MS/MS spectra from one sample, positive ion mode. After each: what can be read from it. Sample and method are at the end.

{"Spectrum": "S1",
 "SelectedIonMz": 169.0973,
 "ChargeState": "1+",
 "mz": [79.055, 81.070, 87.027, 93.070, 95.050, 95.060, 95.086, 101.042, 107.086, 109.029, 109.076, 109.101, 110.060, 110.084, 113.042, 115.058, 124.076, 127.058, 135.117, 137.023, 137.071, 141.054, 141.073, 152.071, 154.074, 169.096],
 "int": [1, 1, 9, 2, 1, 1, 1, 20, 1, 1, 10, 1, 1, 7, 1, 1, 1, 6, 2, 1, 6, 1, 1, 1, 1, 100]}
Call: Neutral losses: CH4O to 137.071, C2H4O2 to 109.076. By mass alone: 109.076 C6H9N2+, 93.070 C7H9+, 81.070 C6H9+, 79.055 C6H7+. Retention 0.6 min.

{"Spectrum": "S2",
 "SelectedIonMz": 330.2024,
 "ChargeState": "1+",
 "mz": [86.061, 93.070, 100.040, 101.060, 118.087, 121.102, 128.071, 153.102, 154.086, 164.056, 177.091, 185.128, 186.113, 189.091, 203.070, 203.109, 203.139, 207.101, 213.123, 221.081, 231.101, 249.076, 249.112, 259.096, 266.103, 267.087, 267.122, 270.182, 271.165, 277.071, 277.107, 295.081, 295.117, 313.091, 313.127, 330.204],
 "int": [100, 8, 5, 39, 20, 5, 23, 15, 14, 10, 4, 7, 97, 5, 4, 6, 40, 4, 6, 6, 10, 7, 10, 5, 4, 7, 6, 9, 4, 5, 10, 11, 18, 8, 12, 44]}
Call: Best ion formula, uncertain: C15H28N3O5+. Retention 3.2 min.
Peak formulas, by exact mass: 86.061 = C4H8NO+; 93.070 = C7H9+; 100.040 = C4H6NO2+; 101.060 = C5H9O2+; 118.087 = C5H12NO2+; 128.071 = C6H10NO2+; 153.102 = C8H13N2O+; 154.086 = C8H12NO2+; 164.056 = C5H10NO5+; 177.091 = C11H13O2+; 185.128 = C9H17N2O2+; 186.113 = C9H16NO3+; 189.091 = C12H13O2+; 203.139 = C9H19N2O3+; 270.182 = C13H24N3O3+ (loss of C2H4O2); 330.204 = C15H28N3O5+ (precursor)

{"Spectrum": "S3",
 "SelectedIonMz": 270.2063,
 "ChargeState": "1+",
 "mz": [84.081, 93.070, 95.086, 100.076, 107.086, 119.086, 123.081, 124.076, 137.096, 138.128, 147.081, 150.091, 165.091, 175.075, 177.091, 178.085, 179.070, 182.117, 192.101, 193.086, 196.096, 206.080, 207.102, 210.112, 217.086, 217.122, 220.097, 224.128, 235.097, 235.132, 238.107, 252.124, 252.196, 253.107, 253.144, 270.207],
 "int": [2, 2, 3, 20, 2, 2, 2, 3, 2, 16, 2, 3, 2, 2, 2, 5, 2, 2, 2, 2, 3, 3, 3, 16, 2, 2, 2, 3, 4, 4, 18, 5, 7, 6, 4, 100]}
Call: Composition C15H28NO3+; not identified further. Retention 5.0 min.

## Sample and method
Source given for the study: environmental samples
Acquired on: Q Exactive
Preparation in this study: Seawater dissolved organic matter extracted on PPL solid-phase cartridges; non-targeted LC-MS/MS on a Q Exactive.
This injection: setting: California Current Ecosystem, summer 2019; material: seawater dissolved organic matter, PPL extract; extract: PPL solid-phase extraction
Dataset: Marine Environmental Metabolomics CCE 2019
